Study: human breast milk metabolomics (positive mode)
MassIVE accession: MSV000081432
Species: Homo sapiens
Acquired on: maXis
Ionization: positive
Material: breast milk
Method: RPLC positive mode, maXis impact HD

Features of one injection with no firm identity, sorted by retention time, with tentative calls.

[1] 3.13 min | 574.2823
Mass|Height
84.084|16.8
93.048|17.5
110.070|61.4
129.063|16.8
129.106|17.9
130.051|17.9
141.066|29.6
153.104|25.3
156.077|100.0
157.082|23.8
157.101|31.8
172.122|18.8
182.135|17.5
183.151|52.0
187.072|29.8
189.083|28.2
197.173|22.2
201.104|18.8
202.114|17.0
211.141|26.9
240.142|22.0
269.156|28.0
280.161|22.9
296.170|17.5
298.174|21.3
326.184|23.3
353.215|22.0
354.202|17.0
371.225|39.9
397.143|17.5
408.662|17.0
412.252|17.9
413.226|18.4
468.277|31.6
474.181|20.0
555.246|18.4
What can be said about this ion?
Tentative composition C23H40N7O10+. This spectrum alone may not be enough to confirm it. Estimated probability 0.61.
Fragment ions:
  m/z 474.181 C18H28N5O10+
  m/z 280.161 C9H22N5O5+
  m/z 211.141 C6H19N4O4+
  m/z 201.104 C12H13N2O+
  m/z 183.151 C10H19N2O+
  m/z 157.101 C12H13+
  m/z 156.077 C6H10N3O2+
  m/z 153.104 C8H13N2O+
  m/z 141.066 C6H9N2O2+
  m/z 130.051 C5H8NO3+
  m/z 110.070 C5H8N3+

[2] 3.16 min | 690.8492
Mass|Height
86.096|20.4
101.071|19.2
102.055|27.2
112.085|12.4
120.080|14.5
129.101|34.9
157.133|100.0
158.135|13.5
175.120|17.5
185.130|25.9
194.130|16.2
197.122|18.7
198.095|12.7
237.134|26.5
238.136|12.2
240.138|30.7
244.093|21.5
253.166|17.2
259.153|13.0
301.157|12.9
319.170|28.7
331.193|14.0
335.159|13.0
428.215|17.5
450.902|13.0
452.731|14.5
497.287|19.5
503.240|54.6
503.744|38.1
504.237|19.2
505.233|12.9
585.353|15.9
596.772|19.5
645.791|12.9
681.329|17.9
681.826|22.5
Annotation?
Precursor loses C2H7N to 645.791. By mass alone: 102.055 C4H8NO2+, 101.071 C4H9N2O+, 86.096 C5H12N+.

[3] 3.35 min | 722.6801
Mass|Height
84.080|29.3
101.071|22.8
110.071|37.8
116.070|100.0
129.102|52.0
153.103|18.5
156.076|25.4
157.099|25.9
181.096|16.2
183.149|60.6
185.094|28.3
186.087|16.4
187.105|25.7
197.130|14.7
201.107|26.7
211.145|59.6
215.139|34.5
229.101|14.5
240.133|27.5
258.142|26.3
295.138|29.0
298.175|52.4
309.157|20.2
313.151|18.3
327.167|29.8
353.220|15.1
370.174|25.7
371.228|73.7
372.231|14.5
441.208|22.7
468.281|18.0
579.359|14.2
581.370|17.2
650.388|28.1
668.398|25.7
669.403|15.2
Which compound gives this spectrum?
By mass alone: 116.070 C5H10NO2+, 101.071 C4H9N2O+, 84.080 C5H10N+.

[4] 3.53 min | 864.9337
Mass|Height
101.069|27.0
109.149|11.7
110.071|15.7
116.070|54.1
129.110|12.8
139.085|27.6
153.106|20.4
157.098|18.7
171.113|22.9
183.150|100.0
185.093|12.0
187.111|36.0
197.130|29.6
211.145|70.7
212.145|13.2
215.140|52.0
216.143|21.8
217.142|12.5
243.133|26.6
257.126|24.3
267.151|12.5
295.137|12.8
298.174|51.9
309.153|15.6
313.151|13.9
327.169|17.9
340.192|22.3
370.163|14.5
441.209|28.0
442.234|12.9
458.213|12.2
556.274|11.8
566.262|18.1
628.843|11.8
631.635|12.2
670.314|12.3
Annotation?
By mass alone: 116.070 C5H10NO2+.

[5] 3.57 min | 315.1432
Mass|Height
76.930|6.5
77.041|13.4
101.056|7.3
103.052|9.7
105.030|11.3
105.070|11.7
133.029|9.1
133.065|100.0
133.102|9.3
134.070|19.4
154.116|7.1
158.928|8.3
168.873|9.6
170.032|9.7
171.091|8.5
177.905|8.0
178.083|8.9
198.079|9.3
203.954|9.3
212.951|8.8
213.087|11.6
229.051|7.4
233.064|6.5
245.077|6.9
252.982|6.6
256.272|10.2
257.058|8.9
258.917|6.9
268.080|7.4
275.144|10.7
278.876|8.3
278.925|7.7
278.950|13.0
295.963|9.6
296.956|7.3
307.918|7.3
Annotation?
By mass alone: 133.102 C10H13+, 105.070 C8H9+.

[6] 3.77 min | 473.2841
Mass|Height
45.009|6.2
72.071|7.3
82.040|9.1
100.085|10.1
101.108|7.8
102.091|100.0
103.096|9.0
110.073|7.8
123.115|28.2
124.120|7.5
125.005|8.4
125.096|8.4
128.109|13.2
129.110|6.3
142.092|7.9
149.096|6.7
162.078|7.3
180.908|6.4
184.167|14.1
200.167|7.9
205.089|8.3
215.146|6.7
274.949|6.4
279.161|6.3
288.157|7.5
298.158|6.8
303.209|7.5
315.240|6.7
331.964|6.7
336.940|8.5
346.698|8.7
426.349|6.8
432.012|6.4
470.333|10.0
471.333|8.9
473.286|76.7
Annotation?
By mass alone: 128.109 C7H14NO+, 101.108 C5H13N2+.

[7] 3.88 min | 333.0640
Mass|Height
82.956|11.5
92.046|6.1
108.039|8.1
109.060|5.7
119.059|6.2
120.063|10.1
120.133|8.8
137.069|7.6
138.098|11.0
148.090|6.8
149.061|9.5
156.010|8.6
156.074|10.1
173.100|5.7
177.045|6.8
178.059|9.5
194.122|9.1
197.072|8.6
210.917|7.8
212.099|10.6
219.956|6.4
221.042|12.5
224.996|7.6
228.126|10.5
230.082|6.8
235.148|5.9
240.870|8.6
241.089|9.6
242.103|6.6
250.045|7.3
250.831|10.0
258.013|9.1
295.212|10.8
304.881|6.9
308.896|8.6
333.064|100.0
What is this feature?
The ion is C12H14N4NaO4S+. Another ion of the same compound would help confirm this.

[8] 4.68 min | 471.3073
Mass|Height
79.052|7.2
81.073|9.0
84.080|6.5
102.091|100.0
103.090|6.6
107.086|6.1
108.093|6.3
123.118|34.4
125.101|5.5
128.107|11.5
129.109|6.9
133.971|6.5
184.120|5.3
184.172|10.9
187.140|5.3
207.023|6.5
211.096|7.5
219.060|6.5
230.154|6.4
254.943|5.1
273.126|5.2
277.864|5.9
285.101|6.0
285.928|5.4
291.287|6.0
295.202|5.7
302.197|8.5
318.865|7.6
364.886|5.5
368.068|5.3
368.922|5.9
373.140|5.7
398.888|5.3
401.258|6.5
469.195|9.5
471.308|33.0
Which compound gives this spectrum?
C24H43N2O7+; most likely C24H42N2O7 as [M+H]+. No structure assigned. This scan alone may not settle the call. Estimated probability 0.73.
Fragment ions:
  m/z 471.308 precursor
  m/z 302.197 C15H28NO5+
  m/z 295.202 C16H27N2O3+
  m/z 230.154 C15H20NO+
  m/z 219.060 C7H11N2O6+
  m/z 211.096 C11H15O4+
  m/z 184.172 C11H22NO+
  m/z 133.971 C2NO6+
  m/z 128.107 C7H14NO+
  m/z 123.118 C9H15+
  m/z 107.086 C8H11+
  m/z 102.091 C5H12NO+
  m/z 84.080 C5H10N+

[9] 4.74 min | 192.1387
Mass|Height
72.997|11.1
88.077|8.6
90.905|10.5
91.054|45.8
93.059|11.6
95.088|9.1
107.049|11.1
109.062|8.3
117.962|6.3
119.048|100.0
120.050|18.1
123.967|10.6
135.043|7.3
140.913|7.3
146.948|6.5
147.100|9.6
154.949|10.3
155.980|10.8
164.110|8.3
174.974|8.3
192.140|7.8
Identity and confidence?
The ion is C12H18NO+. Likely class: Benzene and substituted derivatives. This scan alone may not settle the call. Estimated probability 0.96.
Fragment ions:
  m/z 192.140 precursor
  m/z 119.048 C8H7O+
  m/z 107.049 C7H7O+
  m/z 91.054 C7H7+
  m/z 88.077 C4H10NO+

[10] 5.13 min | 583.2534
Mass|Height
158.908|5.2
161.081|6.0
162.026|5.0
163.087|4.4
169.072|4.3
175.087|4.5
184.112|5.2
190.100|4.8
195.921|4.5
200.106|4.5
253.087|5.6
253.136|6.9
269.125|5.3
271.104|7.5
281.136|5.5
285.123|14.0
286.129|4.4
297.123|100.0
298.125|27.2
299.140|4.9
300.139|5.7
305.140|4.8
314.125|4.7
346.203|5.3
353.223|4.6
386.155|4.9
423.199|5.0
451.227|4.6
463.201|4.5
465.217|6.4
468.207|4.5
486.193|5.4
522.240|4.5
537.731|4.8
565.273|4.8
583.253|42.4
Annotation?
Tentative composition C33H35N4O6+. Estimated probability 0.53.
Fragment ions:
  m/z 583.253 precursor
  m/z 522.240 C32H32N3O4+
  m/z 486.193 C29H28NO6+
  m/z 468.207 C32H26N3O+
  m/z 386.155 C28H20NO+
  m/z 353.223 C22H29N2O2+
  m/z 346.203 C20H28NO4+
  m/z 300.139 C21H18NO+
  m/z 299.140 C17H19N2O3+
  m/z 285.123 C16H17N2O3+
  m/z 281.136 C15H21O5+
  m/z 271.104 C10H15N4O5+
  m/z 269.125 C11H17N4O4+
  m/z 253.136 C16H17N2O+
  m/z 253.087 C16H13O3+
  m/z 184.112 C13H14N+
  m/z 175.087 C10H11N2O+
  m/z 163.087 C9H11N2O+

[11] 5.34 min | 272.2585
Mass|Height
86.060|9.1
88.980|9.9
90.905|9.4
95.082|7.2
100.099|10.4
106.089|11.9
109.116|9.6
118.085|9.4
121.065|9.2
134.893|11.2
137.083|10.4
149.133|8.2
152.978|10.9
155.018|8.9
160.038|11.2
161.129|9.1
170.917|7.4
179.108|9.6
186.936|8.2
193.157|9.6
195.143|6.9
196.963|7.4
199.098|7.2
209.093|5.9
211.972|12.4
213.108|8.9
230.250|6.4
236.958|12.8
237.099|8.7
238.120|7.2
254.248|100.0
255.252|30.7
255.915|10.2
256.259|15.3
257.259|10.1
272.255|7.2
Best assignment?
The ion is C16H34NO2+. Much of the strong signal is not assigned to this ion.

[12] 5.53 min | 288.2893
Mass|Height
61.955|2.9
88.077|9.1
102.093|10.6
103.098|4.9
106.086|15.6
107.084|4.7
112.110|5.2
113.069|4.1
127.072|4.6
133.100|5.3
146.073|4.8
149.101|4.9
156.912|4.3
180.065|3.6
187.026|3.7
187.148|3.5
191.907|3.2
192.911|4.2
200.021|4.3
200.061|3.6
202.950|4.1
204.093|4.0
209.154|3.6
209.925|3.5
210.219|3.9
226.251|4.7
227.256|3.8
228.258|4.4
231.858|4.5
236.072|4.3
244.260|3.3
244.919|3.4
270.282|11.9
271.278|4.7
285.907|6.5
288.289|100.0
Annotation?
Tentative composition C17H38NO2+.

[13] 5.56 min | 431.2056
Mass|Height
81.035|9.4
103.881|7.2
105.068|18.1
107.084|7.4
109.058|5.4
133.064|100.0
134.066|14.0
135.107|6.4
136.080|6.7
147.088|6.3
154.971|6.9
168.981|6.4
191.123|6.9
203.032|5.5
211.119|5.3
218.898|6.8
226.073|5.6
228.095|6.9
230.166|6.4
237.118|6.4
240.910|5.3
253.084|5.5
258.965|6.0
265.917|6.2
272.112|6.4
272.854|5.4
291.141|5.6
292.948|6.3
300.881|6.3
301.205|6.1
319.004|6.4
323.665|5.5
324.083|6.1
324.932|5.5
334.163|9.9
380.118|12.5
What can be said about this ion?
Tentative composition C24H31O7+. This scan alone may not settle the call. Estimated probability 0.69.
Fragment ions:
  m/z 211.119 C8H19O6+
  m/z 203.032 C11H7O4+
  m/z 133.064 C9H9O+
  m/z 107.084 C8H11+
  m/z 81.035 C5H5O+

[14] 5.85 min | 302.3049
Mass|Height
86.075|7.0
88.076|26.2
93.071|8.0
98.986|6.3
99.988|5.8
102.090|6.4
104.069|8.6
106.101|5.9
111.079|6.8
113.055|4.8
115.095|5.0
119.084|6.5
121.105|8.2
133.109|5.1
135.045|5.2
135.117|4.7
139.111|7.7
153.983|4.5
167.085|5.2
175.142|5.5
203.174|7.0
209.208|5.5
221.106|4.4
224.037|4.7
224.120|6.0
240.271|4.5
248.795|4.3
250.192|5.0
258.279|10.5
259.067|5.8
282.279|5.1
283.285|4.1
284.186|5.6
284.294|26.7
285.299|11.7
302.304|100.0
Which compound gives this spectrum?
Tentative composition C18H40NO2+.

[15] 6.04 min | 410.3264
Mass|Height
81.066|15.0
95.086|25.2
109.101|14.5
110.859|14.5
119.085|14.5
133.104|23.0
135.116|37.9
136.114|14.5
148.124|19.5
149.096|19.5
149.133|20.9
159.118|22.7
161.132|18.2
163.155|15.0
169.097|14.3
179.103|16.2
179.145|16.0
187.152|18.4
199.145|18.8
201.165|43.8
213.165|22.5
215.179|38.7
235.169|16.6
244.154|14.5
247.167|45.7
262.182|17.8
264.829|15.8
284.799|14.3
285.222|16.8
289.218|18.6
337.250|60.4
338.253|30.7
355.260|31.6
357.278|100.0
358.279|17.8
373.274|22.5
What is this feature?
Tentative composition C24H44NO4+. Much of the strong signal is not assigned to this ion.
